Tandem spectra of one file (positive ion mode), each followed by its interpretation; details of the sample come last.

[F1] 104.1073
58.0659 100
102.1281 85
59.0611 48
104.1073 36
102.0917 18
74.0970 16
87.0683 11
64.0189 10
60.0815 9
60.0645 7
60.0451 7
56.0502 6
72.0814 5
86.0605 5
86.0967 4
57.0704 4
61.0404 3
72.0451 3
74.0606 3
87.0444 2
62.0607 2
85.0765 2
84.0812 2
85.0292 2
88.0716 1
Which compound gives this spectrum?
Best ion formula, uncertain: C5H14NO+. RT = 4.0 min

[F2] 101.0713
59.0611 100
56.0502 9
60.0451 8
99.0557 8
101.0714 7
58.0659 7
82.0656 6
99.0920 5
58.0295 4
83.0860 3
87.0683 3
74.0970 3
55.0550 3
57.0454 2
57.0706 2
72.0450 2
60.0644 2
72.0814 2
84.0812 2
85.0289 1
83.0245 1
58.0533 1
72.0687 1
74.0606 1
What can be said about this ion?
Likely formula C4H8N2O ([M+H]+, ion C4H9N2O+). RT = 4.0 min.
Peak assignments: 101.0714 = C4H9N2O+ (precursor); 60.0451 = C2H6NO+ loss of C2H3N; 59.0611 = C2H7N2+ loss of C2H2O; 58.0659 = C3H8N+ loss of HNCO; 58.0295 = C2H4NO+ loss of C2H5N; 56.0502 = C3H6N+ loss of CH3NO

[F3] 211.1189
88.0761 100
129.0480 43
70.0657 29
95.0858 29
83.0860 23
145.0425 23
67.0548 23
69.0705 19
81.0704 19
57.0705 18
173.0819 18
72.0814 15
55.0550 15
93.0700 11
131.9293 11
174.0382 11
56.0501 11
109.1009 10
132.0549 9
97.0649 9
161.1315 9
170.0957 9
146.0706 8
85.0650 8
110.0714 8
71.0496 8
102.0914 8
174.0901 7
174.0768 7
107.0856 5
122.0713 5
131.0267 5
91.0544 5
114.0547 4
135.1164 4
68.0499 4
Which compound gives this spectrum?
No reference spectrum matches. No confident formula. Fragments with one fitting formula: 110.0714 C5H8N3+, 109.1009 C8H13+, 102.0914 C5H12NO+, 95.0858 C7H11+, 93.0700 C7H9+, 88.0761 C4H10NO+. RT = 4.0 min

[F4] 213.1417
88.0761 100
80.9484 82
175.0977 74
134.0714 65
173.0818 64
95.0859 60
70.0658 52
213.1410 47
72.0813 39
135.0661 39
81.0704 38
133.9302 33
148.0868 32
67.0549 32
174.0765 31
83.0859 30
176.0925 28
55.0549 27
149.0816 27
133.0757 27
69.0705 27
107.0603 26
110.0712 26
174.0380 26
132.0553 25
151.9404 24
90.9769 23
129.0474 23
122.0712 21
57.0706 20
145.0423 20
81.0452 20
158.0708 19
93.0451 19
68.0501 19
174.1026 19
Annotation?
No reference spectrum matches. No confident formula. Fragments with one fitting formula: 95.0859 C7H11+, 83.0859 C6H11+, 81.0704 C6H9+, 81.0452 C4H5N2+, 72.0813 C4H10N+. RT = 4.0 min

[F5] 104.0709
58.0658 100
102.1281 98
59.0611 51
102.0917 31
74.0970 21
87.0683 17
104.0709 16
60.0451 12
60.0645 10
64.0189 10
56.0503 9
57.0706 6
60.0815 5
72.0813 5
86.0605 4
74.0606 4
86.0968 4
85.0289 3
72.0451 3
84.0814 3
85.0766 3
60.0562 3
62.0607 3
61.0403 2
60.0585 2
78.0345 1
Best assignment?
Best ion formula, uncertain: C4H10NO2+. Some main peaks are unassigned, so the spectrum may be mixed. RT = 4.0 min

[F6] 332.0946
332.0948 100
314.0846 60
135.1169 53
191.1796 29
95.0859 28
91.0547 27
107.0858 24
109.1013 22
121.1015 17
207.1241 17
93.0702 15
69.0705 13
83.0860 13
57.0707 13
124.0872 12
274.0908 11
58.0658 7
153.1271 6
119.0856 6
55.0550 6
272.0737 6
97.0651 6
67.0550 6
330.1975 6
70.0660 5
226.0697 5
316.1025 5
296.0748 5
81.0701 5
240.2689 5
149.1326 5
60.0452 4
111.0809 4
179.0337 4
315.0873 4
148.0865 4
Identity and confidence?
Best ion formula, uncertain: C11H19NNaO9+. This spectrum alone may not be enough to confirm it. RT = 4.0 min.
Peak assignments: 332.0948 = C11H19NNaO9+ (precursor); 314.0846 = C11H17NNaO8+ loss of H2O; 274.0908 = C9H17NNaO7+ loss of C2H2O2; 272.0737 = C9H15NNaO7+ loss of C2H4O2; 226.0697 = C8H13NNaO5+ loss of C3H6O4; 179.0337 = C9H7O4+ loss of C2H12NNaO5; 121.1015 = C9H13+; 119.0856 = C9H11+; 111.0809 = C7H11O+; 109.1013 = C8H13+; 107.0858 = C8H11+; 97.0651 = C6H9O+; 95.0859 = C7H11+; 93.0702 = C7H9+; 91.0547 = C7H7+; 83.0860 = C6H11+; 81.0701 = C6H9+; 70.0660 = C4H8N+; 69.0705 = C5H9+; 67.0550 = C5H7+; 60.0452 = C2H6NO+; 58.0658 = C3H8N+; 57.0707 = C4H9+; 55.0550 = C4H7+
Ranked candidates for C11H19NO9 [M+Na]+: N-acetylneuraminate, CC(=O)NC1C(O)CC(O)(C(=O)O)OC1C(O)C(O)CO 20%; CC(O)C(O)C1OC(O)(C(=O)O)CC(O)C1NC(=O)CO 3%; none of these 77%

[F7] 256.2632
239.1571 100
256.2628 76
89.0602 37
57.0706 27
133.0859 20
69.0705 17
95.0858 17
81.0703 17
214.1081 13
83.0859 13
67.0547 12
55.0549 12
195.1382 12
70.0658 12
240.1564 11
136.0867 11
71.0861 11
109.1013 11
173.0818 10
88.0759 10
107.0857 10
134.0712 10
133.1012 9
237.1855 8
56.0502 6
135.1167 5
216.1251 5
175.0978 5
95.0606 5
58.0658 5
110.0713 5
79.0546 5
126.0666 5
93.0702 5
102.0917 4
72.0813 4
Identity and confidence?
Composition C16H34NO+; not identified further. A better scan would help confirm this. RT = 4.0 min

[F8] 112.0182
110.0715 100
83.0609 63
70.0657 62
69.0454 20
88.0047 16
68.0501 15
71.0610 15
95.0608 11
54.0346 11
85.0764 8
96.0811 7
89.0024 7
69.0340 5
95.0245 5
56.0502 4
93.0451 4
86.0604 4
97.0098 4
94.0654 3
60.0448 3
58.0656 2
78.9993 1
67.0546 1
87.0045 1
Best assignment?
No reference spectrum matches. No confident formula. RT = 4.1 min

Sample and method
Organism: Mus musculus
Instrument: Q Exactive
Study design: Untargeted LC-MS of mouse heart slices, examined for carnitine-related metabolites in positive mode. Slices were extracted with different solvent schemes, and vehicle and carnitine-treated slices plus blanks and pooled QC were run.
Method: C8 column, positive mode, Q Exactive
Run type: standard
Data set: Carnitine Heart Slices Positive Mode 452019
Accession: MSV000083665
